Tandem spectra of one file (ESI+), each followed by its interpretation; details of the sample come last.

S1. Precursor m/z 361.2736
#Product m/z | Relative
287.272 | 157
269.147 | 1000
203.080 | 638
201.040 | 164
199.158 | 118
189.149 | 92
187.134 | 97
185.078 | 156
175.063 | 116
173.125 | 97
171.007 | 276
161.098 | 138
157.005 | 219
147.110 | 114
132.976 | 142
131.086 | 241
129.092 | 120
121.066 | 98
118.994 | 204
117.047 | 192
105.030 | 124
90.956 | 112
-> Best ion formula, uncertain: C23H37O3+. Much of the strong signal is not assigned to this ion. Eluted at 66 s.

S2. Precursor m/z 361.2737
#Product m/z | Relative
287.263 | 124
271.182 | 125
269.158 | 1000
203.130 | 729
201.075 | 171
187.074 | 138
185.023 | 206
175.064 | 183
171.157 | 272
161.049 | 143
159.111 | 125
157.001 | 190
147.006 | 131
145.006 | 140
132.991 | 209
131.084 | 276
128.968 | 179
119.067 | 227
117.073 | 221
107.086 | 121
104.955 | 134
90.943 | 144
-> Best ion formula, uncertain: C23H37O3+. This scan alone may not settle the call. Much of the strong signal is not assigned to this ion. Eluted at 71 s.

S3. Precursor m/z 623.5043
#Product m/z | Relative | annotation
605.464 | 144 | 
337.384 | 302 | C24H49+
313.276 | 1000 | C19H37O3+
293.300 | 132 | 
254.971 | 96 | 
239.104 | 72 | 
213.069 | 144 | C17H9+
201.154 | 124 | 
199.166 | 152 | 
197.130 | 122 | 
195.065 | 77 | C10H11O4+
185.132 | 72 | C14H17+
183.103 | 146 | C10H15O3+
173.112 | 75 | 
171.120 | 98 | 
169.116 | 129 | 
165.017 | 77 | 
159.148 | 155 | 
157.170 | 105 | 
155.179 | 74 | C11H23+
147.140 | 93 | 
143.051 | 87 | C10H7O+
-> Best ion formula, uncertain: C41H67O4+. Eluted at 599 s.

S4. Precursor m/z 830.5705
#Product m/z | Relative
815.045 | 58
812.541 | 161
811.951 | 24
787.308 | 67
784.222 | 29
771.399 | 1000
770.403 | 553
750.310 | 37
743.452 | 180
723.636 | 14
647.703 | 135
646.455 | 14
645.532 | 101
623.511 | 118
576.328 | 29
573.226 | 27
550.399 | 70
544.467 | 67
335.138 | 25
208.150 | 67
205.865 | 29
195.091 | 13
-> Best ion formula, uncertain: C48H81NO8P+. This scan alone may not settle the call. Much of the strong signal is not assigned to this ion. Eluted at 710 s.

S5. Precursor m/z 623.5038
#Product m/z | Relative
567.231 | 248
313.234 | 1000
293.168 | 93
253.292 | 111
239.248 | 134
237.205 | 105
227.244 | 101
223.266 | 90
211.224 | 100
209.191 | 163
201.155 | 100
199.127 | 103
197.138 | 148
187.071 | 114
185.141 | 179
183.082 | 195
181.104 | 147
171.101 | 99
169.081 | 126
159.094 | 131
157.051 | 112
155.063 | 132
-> Best ion formula, uncertain: C41H67O4+. This scan alone may not settle the call. Much of the strong signal is not assigned to this ion. Eluted at 722 s.

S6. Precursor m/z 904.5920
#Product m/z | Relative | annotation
887.404 | 29 | 
868.680 | 35 | 
858.592 | 26 | 
845.455 | 20 | 
844.453 | 191 | 
843.772 | 36 | 
836.565 | 1000 | C43H83NO12P+
817.981 | 115 | 
817.444 | 288 | 
792.320 | 35 | 
784.651 | 64 | 
750.455 | 12 | 
707.091 | 16 | 
620.117 | 49 | 
278.225 | 28 | 
-> Best ion formula, uncertain: C47H87NO13P+. Estimated probability 0.44. Eluted at 746 s.

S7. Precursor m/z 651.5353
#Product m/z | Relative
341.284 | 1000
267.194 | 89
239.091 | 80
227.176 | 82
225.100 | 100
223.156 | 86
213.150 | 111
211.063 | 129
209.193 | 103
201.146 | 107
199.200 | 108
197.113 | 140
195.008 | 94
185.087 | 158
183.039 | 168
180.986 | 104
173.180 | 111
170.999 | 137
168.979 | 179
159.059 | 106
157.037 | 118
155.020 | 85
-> Best ion formula, uncertain: C43H71O4+. This scan alone may not settle the call. Much of the strong signal is not assigned to this ion. Eluted at 778 s.

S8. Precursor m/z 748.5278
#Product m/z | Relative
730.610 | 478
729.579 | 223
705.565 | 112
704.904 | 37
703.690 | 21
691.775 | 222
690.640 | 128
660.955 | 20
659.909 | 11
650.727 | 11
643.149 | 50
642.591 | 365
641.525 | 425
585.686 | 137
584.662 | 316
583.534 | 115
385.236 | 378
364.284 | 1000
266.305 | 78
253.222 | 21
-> Best ion formula, uncertain: C43H75NO7P+. Another ion of the same compound would help confirm this. Eluted at 780 s.

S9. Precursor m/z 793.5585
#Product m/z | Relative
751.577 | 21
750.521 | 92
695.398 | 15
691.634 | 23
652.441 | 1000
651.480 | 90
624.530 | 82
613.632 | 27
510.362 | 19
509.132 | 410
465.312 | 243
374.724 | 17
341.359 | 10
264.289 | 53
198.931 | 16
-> Best ion formula, uncertain: C45H79NO8P+. What was isolated is the M+1 isotope of that ion. Estimated probability 0.58. Eluted at 788 s.

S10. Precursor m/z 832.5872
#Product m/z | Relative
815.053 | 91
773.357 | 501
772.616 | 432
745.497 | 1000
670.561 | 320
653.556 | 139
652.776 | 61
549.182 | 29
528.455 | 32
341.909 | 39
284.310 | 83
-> Best ion formula, uncertain: C46H84NNaO8P+. Another ion of the same compound would help confirm this. Eluted at 795 s.

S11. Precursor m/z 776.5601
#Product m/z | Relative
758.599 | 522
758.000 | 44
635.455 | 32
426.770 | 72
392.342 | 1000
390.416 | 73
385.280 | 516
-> Best ion formula, uncertain: C45H79NO7P+. Eluted at 861 s.

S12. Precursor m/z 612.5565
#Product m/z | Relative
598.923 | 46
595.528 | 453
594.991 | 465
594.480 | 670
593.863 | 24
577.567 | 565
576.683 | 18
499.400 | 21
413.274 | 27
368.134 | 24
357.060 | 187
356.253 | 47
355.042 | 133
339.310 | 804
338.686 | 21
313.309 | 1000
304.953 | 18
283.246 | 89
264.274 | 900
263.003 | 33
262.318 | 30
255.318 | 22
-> Best ion formula, uncertain: C37H74NO5+. This scan alone may not settle the call. Much of the strong signal is not assigned to this ion. Eluted at 953 s.

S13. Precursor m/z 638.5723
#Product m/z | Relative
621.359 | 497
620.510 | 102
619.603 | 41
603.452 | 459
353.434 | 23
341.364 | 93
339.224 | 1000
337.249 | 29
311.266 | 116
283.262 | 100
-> Best ion formula, uncertain: C39H76NO5+. Much of the strong signal is not assigned to this ion. Eluted at 985 s.

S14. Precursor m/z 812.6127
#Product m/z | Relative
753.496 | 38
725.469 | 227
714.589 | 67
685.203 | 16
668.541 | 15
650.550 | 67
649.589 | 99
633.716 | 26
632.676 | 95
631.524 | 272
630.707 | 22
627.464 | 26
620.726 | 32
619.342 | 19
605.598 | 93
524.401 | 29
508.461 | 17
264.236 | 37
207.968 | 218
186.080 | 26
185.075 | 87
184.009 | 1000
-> Best ion formula, uncertain: C46H87NO8P+. This scan alone may not settle the call. Eluted at 1031 s.

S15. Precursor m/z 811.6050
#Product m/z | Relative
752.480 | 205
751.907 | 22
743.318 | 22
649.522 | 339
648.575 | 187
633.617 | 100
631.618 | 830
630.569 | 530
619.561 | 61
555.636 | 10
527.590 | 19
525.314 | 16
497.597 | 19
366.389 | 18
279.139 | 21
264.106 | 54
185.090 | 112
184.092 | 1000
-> Best ion formula, uncertain: C46H85NO8P+. What was isolated is the M+1 isotope of that ion. Eluted at 1040 s.

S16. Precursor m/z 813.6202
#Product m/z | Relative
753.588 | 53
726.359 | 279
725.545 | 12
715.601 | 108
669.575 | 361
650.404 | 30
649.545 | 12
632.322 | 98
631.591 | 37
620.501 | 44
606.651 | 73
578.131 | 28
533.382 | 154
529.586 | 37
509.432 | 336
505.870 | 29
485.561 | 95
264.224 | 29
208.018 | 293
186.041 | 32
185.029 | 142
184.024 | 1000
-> Best ion formula, uncertain: C46H87NO8P+. What was isolated is the M+1 isotope of that ion. Estimated probability 0.53. Eluted at 1045 s.

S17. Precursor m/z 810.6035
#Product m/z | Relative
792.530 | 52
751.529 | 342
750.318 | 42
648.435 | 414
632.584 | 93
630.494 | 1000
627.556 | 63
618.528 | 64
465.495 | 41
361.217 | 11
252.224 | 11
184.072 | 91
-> Best ion formula, uncertain: C46H85NO8P+. Eluted at 1084 s.

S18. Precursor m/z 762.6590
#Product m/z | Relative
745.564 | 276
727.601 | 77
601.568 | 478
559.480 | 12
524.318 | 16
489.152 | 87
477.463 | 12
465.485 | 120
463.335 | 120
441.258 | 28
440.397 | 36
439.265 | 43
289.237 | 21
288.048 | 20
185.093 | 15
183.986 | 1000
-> Best ion formula, uncertain: C47H88NO6+. This scan alone may not settle the call. Eluted at 1172 s.

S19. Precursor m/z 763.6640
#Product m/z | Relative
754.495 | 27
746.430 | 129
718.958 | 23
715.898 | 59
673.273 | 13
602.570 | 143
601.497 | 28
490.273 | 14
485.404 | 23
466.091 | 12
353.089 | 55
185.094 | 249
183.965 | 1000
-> Best ion formula, uncertain: C47H88NO6+. What was isolated is the M+1 isotope of that ion. Eluted at 1184 s.

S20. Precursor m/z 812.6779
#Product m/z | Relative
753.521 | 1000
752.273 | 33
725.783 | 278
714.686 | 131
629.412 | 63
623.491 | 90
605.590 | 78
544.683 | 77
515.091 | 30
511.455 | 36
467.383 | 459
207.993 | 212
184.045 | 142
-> Best ion formula, uncertain: C51H90NO6+. This scan alone may not settle the call. Much of the strong signal is not assigned to this ion. Eluted at 1188 s.

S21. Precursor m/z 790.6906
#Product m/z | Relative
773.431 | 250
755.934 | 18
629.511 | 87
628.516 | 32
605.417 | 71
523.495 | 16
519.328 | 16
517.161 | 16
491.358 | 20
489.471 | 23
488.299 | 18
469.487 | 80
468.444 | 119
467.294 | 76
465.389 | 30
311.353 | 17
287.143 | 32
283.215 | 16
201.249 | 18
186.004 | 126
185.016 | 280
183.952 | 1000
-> Best ion formula, uncertain: C49H92NO6+. This scan alone may not settle the call. Much of the strong signal is not assigned to this ion. Eluted at 1192 s.

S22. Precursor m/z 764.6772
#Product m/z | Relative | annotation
603.529 | 869 | 
507.858 | 66 | 
493.678 | 81 | 
491.455 | 28 | 
478.050 | 99 | 
465.432 | 751 | C30H57O3+
463.357 | 116 | 
460.224 | 68 | 
186.114 | 203 | C9H16NO3+
185.040 | 561 | 
184.088 | 1000 | 
-> Best ion formula, uncertain: C47H90NO6+. Estimated probability 0.51. Eluted at 1215 s.

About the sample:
Source: Mus musculus
Mass spectrometer: LTQ-FT Thermo Scientific
Genotype: wild type
Treatment: fed high-fat diet
Material: hepatocyte lipid droplets
Method: TG positive mode LC-MS, LTQ ion trap
Dataset: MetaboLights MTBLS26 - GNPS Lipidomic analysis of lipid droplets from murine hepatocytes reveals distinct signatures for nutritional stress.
Tags: murine
Repository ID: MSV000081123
